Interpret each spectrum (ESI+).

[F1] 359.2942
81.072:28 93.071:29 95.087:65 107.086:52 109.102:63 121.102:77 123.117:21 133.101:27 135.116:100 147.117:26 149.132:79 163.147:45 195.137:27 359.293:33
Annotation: [M+H-H2O]+ of C24H40O3; best candidate, uncertain: Lithocholic acid, CC(CCC(=O)O)C1CCC2C3CCC4CC(O)CCC4(C)C3CCC12C. Estimated probability 0.60. Observed at 6.9 min.
Peak assignments: 107.086 C8H11+ | 121.102 C9H13+ | 123.117 C9H15+ | 133.101 C10H13+ | 135.116 C10H15+ | 147.117 C11H15+ | 149.132 C11H17+ | 163.147 C12H19+ loss of C12H20O2 | 195.137 C12H19O2+ loss of C12H20 | 359.293 C24H39O2+ precursor
Possible structures for C24H40O3 [M+H-H2O]+ (probability): Lithocholic acid, CC(CCC(=O)O)C1CCC2C3CCC4CC(O)CCC4(C)C3CCC12C, p=0.60 | CC(CCC(=O)O)C1CCC2C3CCC4CCCC(O)C4(C)C3CCC12C, p=0.04 | 7alpha-Hydroxy-5beta-cholan-24-oic Acid, CC(CCC(=O)O)C1CCC2C3C(O)CC4CCCCC4(C)C3CCC12C, p=0.03 | something else, p=0.33

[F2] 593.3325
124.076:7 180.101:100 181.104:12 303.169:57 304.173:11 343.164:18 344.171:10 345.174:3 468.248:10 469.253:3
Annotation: [M+H]+ of C33H44N4O6; best candidate, uncertain: Urobilinogen, CCC1=C(C)C(Cc2[nH]c(Cc3[nH]c(CC4NC(=O)C(C)=C4CC)c(C)c3CCC(=O)O)c(CCC(=O)O)c2C)NC1=O. Estimated probability 0.69. Observed at 5.3 min.
Peak assignments: 124.076 C7H10NO+ | 180.101 C10H14NO2+ | 303.169 C17H23N2O3+ | 343.164 C19H23N2O4+ | 344.171 C19H24N2O4+• | 468.248 C26H34N3O5+ loss of C7H11NO
Possible structures for C33H44N4O6 [M+H]+ (probability): Urobilinogen, CCC1=C(C)C(Cc2[nH]c(Cc3[nH]c(CC4NC(=O)C(C)=C4CC)c(C)c3CCC(=O)O)c(CCC(=O)O)c2C)NC1=O, p=0.69 | CCC1=C(C)C(Cc2[nH]c(Cc3[nH]c(CC4NC(=O)C(CC)=C4C)c(C)c3CCC(=O)O)c(CCC(=O)O)c2C)NC1=O, p=0.06 | something else, p=0.25

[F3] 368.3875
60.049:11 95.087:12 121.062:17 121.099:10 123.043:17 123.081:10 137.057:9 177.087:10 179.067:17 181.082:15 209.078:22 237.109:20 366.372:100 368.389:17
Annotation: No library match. Formula: undetermined. Low-mass fragments fit 123.081 C8H11O+. Observed at 10.0 min.

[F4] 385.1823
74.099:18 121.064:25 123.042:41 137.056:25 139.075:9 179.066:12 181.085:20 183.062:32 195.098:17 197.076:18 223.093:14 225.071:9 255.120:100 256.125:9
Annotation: Best ion formula, uncertain: C17H30NaO8+. Estimated probability 0.60. Observed at 11.0 min.
Peak assignments: 121.064 C8H9O+ | 123.042 C5H8NaO2+ | 139.075 C8H11O2+ | 183.062 C7H12NaO4+ | 223.093 C10H16NaO4+ loss of C7H14O4 | 255.120 C11H20NaO5+ loss of C6H10O3

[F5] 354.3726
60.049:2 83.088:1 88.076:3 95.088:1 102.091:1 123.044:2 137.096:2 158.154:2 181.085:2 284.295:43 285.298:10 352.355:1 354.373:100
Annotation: Likely amylamine-C18:0, CCCCCCCCCCCCCCCCCC(=O)NCCCCC or a close isomer (C23H47NO, [M+H]+). A better scan would help confirm this. Estimated probability 0.71. Observed at 9.5 min.
Peak assignments: 88.076 C4H10NO+ | 158.154 C9H20NO+ loss of C14H28 | 284.295 C18H38NO+ loss of C5H10 | 354.373 C23H48NO+ precursor
Possible structures for C23H47NO [M+H]+ (probability): amylamine-C18:0, CCCCCCCCCCCCCCCCCC(=O)NCCCCC, p=0.14 | N-(3-methylbutyl)octadecanamide, CCCCCCCCCCCCCCCCCC(=O)NCCC(C)C, p=0.10 | something else, p=0.76

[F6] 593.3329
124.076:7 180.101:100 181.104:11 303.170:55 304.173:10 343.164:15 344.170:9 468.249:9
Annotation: [M+H]+ of C33H44N4O6; best candidate, uncertain: Urobilinogen, CCC1=C(C)C(Cc2[nH]c(Cc3[nH]c(CC4NC(=O)C(C)=C4CC)c(C)c3CCC(=O)O)c(CCC(=O)O)c2C)NC1=O. Likely class: Tetrapyrroles and derivatives. Estimated probability 0.65. Observed at 5.4 min.
Peak assignments: 124.076 C7H10NO+ | 180.101 C10H14NO2+ | 303.170 C17H23N2O3+ | 343.164 C19H23N2O4+ | 468.249 C26H34N3O5+ loss of C7H11NO
Possible structures for C33H44N4O6 [M+H]+ (probability): Urobilinogen, CCC1=C(C)C(Cc2[nH]c(Cc3[nH]c(CC4NC(=O)C(C)=C4CC)c(C)c3CCC(=O)O)c(CCC(=O)O)c2C)NC1=O, p=0.65 | CCC1=C(C)C(Cc2[nH]c(Cc3[nH]c(CC4NC(=O)C(CC)=C4C)c(C)c3CCC(=O)O)c(CCC(=O)O)c2C)NC1=O, p=0.06 | something else, p=0.29

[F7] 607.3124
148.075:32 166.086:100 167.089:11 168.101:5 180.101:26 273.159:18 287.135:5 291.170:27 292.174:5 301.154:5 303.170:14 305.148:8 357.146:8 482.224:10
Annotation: Ion C33H43N4O7+, likely [M+H]+ of C33H42N4O7; structure open. Likely class: Tetrapyrroles and derivatives. Estimated probability 0.71. Observed at 4.8 min.
Peak assignments: 148.075 C9H10NO+ | 166.086 C9H12NO2+ | 168.101 C9H14NO2+ | 180.101 C10H14NO2+ | 273.159 C16H21N2O2+ | 287.135 C11H19N4O5+ | 291.170 C16H23N2O3+ | 301.154 C17H21N2O3+ | 303.170 C17H23N2O3+ | 305.148 C16H21N2O4+ | 357.146 C19H21N2O5+

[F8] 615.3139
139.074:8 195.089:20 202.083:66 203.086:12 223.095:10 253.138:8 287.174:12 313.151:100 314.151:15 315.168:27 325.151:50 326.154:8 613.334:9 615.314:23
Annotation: [M+Na]+ of C33H44N4O6; best candidate, uncertain: Urobilinogen, CCC1=C(C)C(Cc2[nH]c(Cc3[nH]c(CC4NC(=O)C(C)=C4CC)c(C)c3CCC(=O)O)c(CCC(=O)O)c2C)NC1=O. Likely class: Tetrapyrroles and derivatives. Estimated probability 0.52. Observed at 5.4 min.
Peak assignments: 139.074 C8H11O2+ | 195.089 C11H12N2Na+ | 202.083 C10H13NNaO2+ | 287.174 C17H23N2O2+ | 315.168 C16H24N2NaO3+ | 615.314 C33H44N4NaO6+ precursor
Possible structures for C33H44N4O6 [M+Na]+ (probability): Urobilinogen, CCC1=C(C)C(Cc2[nH]c(Cc3[nH]c(CC4NC(=O)C(C)=C4CC)c(C)c3CCC(=O)O)c(CCC(=O)O)c2C)NC1=O, p=0.52 | CCC1=C(C)C(Cc2[nH]c(Cc3[nH]c(CC4NC(=O)C(CC)=C4C)c(C)c3CCC(=O)O)c(CCC(=O)O)c2C)NC1=O, p=0.16 | something else, p=0.32

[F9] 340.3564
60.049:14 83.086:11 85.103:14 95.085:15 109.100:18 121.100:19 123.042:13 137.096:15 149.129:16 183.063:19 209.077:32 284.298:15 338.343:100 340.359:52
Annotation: Composition C22H46NO+; not identified further. Observed at 10.1 min.

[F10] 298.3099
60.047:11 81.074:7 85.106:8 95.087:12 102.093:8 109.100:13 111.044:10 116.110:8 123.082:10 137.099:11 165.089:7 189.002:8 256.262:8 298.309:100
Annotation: Best ion formula, uncertain: C19H40NO+. Observed at 9.7 min.

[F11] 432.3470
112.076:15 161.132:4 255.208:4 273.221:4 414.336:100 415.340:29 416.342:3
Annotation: [M+H]+ of C27H45NO3; a weak lead is CC1CNC2C(C)C3C(CC4C5CCC6CC(O)CCC6(C)C5CCC43C)OC2(O)C1 or something close to it. Estimated probability 0.51. Observed at 4.5 min.
Peak assignments: 112.076 C6H10NO+ | 273.221 C19H29O+ loss of C8H17NO2 | 414.336 C27H44NO2+ loss of H2O
Possible structures for C27H45NO3 [M+H]+ (probability): CC1CNC2C(C)C3C(CC4C5CCC6CC(O)CCC6(C)C5CCC43C)OC2(O)C1, p=0.35 | CC1CNC2(CC1O)OC1CC3C4CCC5CC(O)CCC5(C)C4CCC3(C)C1C2C, p=0.06 | Peimine, CC1CCC2N(C1)CC1C3CC4C(CC(O)C5CC(O)CCC54C)C3CCC1C2(C)O, p=0.03 | something else, p=0.56

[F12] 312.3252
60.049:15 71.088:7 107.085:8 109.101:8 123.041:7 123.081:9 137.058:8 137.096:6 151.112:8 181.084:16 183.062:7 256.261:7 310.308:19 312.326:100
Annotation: Best ion formula, uncertain: C20H42NO+. Observed at 9.6 min.

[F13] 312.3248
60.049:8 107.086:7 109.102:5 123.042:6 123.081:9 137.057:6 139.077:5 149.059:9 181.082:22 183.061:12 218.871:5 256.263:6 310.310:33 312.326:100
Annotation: Ion C20H42NO+, likely [M+H]+ of C20H41NO; structure open. Observed at 9.1 min.

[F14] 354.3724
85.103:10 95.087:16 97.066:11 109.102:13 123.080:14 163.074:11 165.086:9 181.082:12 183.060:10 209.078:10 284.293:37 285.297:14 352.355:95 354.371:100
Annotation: Composition C23H48NO+; not identified further. A better scan would help confirm this. Observed at 10.0 min.

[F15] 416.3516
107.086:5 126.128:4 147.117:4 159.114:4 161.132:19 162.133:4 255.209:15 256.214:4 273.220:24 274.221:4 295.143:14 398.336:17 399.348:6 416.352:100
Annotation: Composition C27H46NO2+; not identified further. A better scan would help confirm this. Observed at 5.1 min.

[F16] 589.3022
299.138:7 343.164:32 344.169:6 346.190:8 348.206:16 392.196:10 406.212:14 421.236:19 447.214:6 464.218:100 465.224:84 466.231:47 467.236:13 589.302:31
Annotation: Ion C33H41N4O6+, likely [M+H]+ of C33H40N4O6; structure open. Likely class: Tetrapyrroles and derivatives. Estimated probability 0.87. Observed at 4.6 min.
Peak assignments: 299.138 C17H19N2O3+ | 343.164 C19H23N2O4+ | 346.190 C22H24N3O+ | 348.206 C22H26N3O+ | 392.196 C23H26N3O3+ loss of C10H15NO3 | 406.212 C24H28N3O3+ loss of C9H13NO3 | 464.218 C26H30N3O5+ loss of C7H11NO | 466.231 C26H32N3O5+ loss of C7H9NO | 589.302 C33H41N4O6+ precursor
Possible structures for C33H40N4O6 [M+H]+ (probability): CC=C1C(=CC2=NC(=Cc3[nH]c(CC4NC(=O)C(CC)=C4C)c(C)c3CCC(=O)O)C(CCC(=O)O)=C2C)NC(=O)C1C (in silico), p=0.13 | something else, p=0.87

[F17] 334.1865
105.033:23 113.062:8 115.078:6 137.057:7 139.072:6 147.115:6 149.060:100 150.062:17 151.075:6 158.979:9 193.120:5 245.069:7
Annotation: Reads as siloxane background ion. A better scan would help confirm this. Estimated probability 0.92. Observed at 6.2 min.

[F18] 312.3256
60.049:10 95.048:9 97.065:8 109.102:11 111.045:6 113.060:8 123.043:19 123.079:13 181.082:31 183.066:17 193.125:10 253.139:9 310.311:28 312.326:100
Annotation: Best ion formula, uncertain: C20H42NO+. A better scan would help confirm this. Observed at 10.2 min.

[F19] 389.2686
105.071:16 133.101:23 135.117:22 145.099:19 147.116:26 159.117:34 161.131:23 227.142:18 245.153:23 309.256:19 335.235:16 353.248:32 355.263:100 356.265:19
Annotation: Composition C24H37O4+; not identified further. Estimated probability 1.00. Observed at 4.7 min.
Peak assignments: 133.101 C10H13+ | 135.117 C10H15+ | 147.116 C11H15+ | 159.117 C12H15+ | 227.142 C16H19O+ loss of C8H18O3 | 245.153 C16H21O2+ loss of C8H16O2 | 309.256 C23H33+ loss of CH4O4 | 335.235 C24H31O+ loss of 3 H2O | 353.248 C24H33O2+ loss of 2 H2O

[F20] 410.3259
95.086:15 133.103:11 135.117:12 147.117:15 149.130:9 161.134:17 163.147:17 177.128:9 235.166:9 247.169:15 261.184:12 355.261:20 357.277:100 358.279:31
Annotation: Composition C24H44NO4+; not identified further. A better scan would help confirm this. Estimated probability 0.98. Observed at 6.1 min.
Peak assignments: 95.086 C7H11+ | 135.117 C10H15+ | 147.117 C11H15+ | 177.128 C12H17O+ | 357.277 C24H37O2+ loss of 2 H2O + NH3
Possible structures for C24H40O4 [M+NH4]+ (probability): Deoxycholic acid, CC(CCC(=O)O)C1CCC2C3CCC4CC(O)CCC4(C)C3CC(O)C12C, p=0.09 | Hyodeoxycholic acid, CC(CCC(=O)O)C1CCC2C3CC(O)C4CC(O)CCC4(C)C3CCC12C, p=0.06 | Isodeoxycholic acid, CC(CCC(=O)O)C1CCC2C3C(O)CC4CCCCC4(C)C3CC(O)C12C, p=0.04 | ChenoDeoxyCholic acid, CC(CCC(=O)O)C1CCC2C3C(O)CC4CC(O)CCC4(C)C3CCC12C, p=0.04 | something else, p=0.77

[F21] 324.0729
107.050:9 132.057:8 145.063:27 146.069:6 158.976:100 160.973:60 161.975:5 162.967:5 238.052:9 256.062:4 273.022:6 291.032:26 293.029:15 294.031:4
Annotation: Reads as metal adduct ion. Estimated probability 0.51. Observed at 4.5 min.

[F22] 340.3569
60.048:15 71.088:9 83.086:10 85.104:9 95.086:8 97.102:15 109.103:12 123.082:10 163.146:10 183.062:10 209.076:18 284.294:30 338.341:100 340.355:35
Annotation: Best ion formula, uncertain: C22H46NO+. A better scan would help confirm this. Observed at 9.5 min.

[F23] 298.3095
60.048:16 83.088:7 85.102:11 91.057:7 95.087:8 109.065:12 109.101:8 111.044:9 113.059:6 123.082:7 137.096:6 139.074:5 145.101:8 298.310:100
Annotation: Best ion formula, uncertain: C19H40NO+. Observed at 10.3 min.

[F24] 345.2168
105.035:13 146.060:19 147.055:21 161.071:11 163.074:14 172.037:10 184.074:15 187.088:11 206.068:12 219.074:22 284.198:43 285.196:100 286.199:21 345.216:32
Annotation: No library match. Formula: undetermined. Precursor loses C2H4O2 to 285.196. Observed at 5.4 min.

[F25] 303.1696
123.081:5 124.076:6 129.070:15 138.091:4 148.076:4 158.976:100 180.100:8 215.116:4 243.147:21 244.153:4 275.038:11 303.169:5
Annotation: Composition C17H23N2O3+; not identified further. A better scan would help confirm this. Some main peaks are unassigned, so the spectrum may be mixed. Observed at 4.9 min.

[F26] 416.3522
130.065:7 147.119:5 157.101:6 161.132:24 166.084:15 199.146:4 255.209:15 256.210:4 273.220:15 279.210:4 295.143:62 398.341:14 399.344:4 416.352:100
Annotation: Composition C27H46NO2+; not identified further. A better scan would help confirm this. Observed at 5.1 min.

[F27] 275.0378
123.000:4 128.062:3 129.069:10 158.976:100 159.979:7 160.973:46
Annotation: Best ion formula, uncertain: C16H13Cl2+. Estimated probability 0.65. Observed at 4.7 min.
Peak assignments: 129.069 C10H9+ loss of C6H4Cl2 | 158.976 C7H5Cl2+ loss of C9H8

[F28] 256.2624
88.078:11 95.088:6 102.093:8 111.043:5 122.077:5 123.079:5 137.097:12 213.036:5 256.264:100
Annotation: Composition C16H34NO+; not identified further. A better scan would help confirm this. Observed at 7.8 min.

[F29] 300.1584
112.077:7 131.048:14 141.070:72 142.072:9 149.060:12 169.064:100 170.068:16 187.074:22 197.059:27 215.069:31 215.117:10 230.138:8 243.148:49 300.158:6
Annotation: Composition C18H22NO3+; not identified further. A better scan would help confirm this. Estimated probability 0.90. Observed at 4.8 min.
Peak assignments: 131.048 C9H7O+ loss of C9H15NO2 | 141.070 C11H9+ loss of C7H13NO3 | 149.060 C9H9O2+ loss of C9H13NO | 169.064 C12H9O+ loss of C6H13NO2 | 197.059 C13H9O2+ loss of C5H13NO | 215.069 C13H11O3+ loss of C5H11N | 300.158 C18H22NO3+ precursor

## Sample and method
Source: Homo sapiens
Mass spectrometer: maXis
Study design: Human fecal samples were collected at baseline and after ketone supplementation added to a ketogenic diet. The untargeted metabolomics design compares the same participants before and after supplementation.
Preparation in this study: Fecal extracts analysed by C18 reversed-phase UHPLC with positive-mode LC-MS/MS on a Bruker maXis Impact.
Treatment: ketone supplementation with ketogenic diet
Method: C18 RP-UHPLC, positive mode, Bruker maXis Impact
Material: feces
Time: post supplementation
Study: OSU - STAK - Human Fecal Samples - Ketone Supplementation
Keywords: fecal, ketone, human
